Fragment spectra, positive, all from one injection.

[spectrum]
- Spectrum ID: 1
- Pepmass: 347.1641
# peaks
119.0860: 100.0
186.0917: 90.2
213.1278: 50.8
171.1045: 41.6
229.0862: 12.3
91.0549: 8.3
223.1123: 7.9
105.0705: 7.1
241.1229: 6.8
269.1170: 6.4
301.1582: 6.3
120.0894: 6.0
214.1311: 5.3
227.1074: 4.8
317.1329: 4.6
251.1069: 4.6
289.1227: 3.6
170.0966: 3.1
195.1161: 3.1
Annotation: C23H23O3+; most likely C23H22O3 as [M+H]+. No structure assigned. A better scan would help confirm this. RT 29.0 min.
Assigned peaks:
  251.1069: C17H15O2+ loss of C6H8O
  241.1229: C16H17O2+
  229.0862: C14H13O3+
  227.1074: C15H15O2+
  223.1123: C16H15O+
  213.1278: C15H17O+
  119.0860: C9H11+
  105.0705: C8H9+
  91.0549: C7H7+

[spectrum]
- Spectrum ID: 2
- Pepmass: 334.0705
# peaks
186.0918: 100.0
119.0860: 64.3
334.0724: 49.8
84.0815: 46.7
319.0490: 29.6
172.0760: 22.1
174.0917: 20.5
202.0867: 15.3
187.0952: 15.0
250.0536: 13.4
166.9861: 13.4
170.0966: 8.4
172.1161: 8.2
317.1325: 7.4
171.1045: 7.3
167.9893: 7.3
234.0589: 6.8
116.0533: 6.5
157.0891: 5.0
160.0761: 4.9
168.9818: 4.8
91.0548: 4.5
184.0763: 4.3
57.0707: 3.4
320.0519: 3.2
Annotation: Likely calcium adduct ion: CaC13H16N3O5+. RT 29.1 min.

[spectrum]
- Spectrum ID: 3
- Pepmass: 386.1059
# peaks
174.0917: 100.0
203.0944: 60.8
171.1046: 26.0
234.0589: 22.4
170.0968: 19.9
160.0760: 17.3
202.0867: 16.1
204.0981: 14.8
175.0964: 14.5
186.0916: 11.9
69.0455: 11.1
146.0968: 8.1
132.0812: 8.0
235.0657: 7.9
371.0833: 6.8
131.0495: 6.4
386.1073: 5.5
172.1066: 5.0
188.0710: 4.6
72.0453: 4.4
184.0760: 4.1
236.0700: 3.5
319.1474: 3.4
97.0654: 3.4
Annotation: C20H20NO5S+; most likely C20H19NO5S as [M+H]+. No structure assigned. RT 29.0 min.
Assigned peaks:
  386.1073: precursor
  234.0589: C12H12NO2S+
  203.0944: C12H13NO2+•
  202.0867: C12H12NO2+
  188.0710: C11H10NO2+
  186.0916: C12H12NO+
  184.0760: C12H10NO+
  160.0760: C10H10NO+
  146.0968: C10H12N+
  132.0812: C9H10N+
  131.0495: C9H7O+
  72.0453: C3H6NO+

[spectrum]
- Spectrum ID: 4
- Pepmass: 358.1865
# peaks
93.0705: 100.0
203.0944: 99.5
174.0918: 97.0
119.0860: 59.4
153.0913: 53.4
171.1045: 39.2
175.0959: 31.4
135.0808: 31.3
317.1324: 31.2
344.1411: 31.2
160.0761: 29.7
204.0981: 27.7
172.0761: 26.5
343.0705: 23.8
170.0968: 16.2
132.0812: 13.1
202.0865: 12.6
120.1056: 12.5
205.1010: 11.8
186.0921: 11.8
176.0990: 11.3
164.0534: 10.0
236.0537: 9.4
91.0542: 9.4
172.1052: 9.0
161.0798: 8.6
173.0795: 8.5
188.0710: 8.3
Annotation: Tentative formulas, best first: C17H28NO7+ 0.53. Under C17H28NO7+: assigned ions: 188.0710 C11H10NO2+, 186.0921 C12H12NO+, 172.0761 C11H10NO+, 160.0761 C10H10NO+, 153.0913 C9H13O2+, 135.0808 C9H11O+, 119.0860 C9H11+, 93.0705 C7H9+, 91.0542 C7H7+. RT 29.1 min.

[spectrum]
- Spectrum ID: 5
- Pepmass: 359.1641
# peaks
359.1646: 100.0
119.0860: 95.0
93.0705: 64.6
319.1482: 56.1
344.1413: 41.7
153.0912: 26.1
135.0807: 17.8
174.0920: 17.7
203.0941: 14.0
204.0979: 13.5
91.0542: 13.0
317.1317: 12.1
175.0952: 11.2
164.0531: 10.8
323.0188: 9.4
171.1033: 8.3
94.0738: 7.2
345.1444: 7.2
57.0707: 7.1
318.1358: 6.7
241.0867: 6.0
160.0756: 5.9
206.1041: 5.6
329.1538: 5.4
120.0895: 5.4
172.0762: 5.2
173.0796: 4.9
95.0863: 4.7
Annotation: Small ions: 119.0860 C9H11+, 93.0705 C7H9+, 91.0542 C7H7+, 57.0707 C4H9+. RT 29.1 min.

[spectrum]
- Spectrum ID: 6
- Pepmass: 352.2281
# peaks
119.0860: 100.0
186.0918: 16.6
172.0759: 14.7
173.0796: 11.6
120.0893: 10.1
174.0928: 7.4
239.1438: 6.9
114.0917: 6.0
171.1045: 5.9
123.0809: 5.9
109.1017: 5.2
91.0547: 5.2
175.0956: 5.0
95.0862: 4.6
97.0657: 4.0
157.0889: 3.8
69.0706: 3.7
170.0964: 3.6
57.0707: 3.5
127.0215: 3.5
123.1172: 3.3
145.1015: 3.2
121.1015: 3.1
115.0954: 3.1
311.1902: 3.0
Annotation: Ion formula probably C23H30NO2+. RT 29.0 min.
Assigned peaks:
  239.1438: C17H19O+
  186.0918: C12H12NO+
  172.0759: C11H10NO+
  123.0809: C8H11O+
  119.0860: C9H11+
  114.0917: C6H12NO+
  109.1017: C8H13+
  97.0657: C6H9O+
  95.0862: C7H11+
  91.0547: C7H7+

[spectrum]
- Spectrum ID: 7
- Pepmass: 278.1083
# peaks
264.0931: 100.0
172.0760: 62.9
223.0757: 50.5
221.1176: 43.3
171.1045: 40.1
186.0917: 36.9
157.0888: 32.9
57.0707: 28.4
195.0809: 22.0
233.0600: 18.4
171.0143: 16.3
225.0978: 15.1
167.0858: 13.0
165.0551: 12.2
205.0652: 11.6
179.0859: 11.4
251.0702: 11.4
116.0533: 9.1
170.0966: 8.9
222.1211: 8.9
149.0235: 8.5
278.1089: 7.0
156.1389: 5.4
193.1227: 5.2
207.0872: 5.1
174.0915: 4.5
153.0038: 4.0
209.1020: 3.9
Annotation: Small ions: 57.0707 C4H9+. RT 29.0 min.

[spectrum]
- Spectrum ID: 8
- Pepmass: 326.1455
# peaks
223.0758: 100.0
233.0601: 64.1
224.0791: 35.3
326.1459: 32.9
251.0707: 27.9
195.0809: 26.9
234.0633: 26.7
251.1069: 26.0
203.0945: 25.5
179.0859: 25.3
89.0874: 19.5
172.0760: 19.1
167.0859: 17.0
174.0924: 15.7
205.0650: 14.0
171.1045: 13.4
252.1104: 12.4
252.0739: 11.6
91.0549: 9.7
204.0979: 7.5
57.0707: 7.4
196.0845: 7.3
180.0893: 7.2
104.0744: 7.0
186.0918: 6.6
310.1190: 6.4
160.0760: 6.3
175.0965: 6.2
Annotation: Small ions: 91.0549 C7H7+, 57.0707 C4H9+. RT 29.0 min.

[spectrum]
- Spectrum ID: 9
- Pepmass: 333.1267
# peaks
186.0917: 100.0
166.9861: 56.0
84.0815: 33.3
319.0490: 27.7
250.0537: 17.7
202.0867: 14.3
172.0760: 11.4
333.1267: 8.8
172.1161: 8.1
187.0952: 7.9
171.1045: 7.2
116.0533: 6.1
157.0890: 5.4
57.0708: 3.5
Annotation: C17H21N2O3S+; most likely C17H20N2O3S as [M+H]+. No structure assigned. RT 29.0 min.
Assigned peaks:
  333.1267: precursor
  250.0537: C12H12NO3S+ loss of C5H9N
  202.0867: C12H12NO2+
  186.0917: C12H12NO+
  172.0760: C11H10NO+
  116.0533: C5H10NS+
  84.0815: C5H10N+

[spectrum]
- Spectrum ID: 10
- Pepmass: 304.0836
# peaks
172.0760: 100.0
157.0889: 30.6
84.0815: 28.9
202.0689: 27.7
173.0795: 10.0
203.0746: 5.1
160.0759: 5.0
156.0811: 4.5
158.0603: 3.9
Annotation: Small ions: 84.0815 C5H10N+. Tentative formulas, best first: C16H18NOS2+ 0.15. RT 29.0 min.

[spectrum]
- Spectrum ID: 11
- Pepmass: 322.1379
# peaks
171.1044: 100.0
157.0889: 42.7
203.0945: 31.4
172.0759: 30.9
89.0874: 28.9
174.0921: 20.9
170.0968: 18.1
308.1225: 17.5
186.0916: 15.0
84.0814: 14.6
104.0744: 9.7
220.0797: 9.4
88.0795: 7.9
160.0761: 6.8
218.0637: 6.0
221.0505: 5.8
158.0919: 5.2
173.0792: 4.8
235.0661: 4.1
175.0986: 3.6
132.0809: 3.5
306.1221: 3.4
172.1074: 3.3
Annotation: Small ions: 84.0814 C5H10N+. RT 29.0 min.

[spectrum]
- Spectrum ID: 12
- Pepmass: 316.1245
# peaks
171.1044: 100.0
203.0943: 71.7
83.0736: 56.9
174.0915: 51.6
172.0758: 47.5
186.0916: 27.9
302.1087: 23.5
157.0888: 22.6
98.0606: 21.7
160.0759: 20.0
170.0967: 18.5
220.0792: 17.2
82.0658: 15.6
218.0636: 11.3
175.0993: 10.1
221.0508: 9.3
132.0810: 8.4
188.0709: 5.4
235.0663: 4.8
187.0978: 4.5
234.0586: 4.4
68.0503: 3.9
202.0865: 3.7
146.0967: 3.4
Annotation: Likely calcium adduct ion: CaC11H24N4O2S+. RT 29.0 min.

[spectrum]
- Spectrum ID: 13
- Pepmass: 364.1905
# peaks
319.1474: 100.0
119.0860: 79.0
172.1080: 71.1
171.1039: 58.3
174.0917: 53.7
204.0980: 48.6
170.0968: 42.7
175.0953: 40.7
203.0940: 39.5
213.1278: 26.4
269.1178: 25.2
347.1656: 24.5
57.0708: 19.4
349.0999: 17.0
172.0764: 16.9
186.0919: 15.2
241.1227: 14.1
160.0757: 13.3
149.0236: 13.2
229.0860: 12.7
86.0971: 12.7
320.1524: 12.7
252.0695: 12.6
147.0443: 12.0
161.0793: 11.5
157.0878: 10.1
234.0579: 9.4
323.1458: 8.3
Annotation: Ion formula probably C23H26NO3+. A better scan would help confirm this. RT 29.0 min.

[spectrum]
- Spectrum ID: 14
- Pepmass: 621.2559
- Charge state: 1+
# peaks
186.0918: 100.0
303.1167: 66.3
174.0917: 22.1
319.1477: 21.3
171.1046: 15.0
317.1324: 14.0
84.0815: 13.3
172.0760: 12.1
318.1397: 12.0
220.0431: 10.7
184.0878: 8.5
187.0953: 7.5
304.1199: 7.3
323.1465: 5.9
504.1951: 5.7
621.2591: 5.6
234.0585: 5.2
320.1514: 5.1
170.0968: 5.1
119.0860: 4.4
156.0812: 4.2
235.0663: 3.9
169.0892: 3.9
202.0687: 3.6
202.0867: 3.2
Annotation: Small ions: 84.0815 C5H10N+. RT 29.0 min.

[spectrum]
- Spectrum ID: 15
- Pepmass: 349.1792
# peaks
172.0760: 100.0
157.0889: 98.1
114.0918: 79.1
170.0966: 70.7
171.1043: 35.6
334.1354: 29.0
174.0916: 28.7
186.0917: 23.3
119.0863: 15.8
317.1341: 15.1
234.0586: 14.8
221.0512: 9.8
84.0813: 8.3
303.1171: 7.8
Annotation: Small ions: 119.0863 C9H11+, 114.0918 C6H12NO+, 84.0813 C5H10N+. Tentative formulas, best first: C18H26ClN4O+ 0.20; C15H29N2O5S+ 0.17. RT 29.0 min.

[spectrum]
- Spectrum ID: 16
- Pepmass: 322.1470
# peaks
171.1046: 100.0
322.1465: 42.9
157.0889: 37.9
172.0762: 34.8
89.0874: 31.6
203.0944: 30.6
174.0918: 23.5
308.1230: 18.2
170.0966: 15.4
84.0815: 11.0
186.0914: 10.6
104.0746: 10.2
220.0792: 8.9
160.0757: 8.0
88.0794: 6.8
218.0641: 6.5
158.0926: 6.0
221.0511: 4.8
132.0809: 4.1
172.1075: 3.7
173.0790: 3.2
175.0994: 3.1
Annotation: Small ions: 84.0815 C5H10N+. Tentative formulas, best first: C17H24NO3S+ 0.25. RT 29.0 min.

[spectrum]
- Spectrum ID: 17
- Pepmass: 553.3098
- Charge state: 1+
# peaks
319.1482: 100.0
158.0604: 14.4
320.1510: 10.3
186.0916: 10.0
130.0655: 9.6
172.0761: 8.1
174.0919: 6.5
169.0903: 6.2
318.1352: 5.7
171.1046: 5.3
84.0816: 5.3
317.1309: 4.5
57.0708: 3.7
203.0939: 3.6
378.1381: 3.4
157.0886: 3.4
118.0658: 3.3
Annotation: Small ions: 130.0655 C9H8N+, 84.0816 C5H10N+. RT 29.1 min.

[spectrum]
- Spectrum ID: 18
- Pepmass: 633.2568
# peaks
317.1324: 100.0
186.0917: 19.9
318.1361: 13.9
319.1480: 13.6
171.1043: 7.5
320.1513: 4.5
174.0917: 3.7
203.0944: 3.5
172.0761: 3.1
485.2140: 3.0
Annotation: Ion formula probably C34H41N4O4S2+. This ion alone may not settle the call. RT 29.0 min.
Assigned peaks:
  319.1480: C17H23N2O2S+
  186.0917: C12H12NO+

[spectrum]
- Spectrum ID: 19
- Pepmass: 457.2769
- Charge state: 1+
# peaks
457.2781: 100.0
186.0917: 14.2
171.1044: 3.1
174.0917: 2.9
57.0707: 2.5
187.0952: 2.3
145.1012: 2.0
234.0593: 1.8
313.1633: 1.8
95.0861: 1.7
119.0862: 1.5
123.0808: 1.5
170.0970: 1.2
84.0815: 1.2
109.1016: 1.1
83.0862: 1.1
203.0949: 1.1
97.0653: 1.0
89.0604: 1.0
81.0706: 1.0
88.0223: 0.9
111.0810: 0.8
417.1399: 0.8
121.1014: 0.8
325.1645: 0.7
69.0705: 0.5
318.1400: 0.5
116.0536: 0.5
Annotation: Composition C22H42NaO8+; not identified further. This ion alone may not settle the call. RT 29.0 min.

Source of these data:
Source given for the study: environmental samples
Study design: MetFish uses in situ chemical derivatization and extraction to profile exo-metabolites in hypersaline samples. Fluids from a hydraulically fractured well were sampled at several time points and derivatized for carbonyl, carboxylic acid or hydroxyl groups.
Material: fracking fluid
Method: amino acid targeted analysis
Dataset: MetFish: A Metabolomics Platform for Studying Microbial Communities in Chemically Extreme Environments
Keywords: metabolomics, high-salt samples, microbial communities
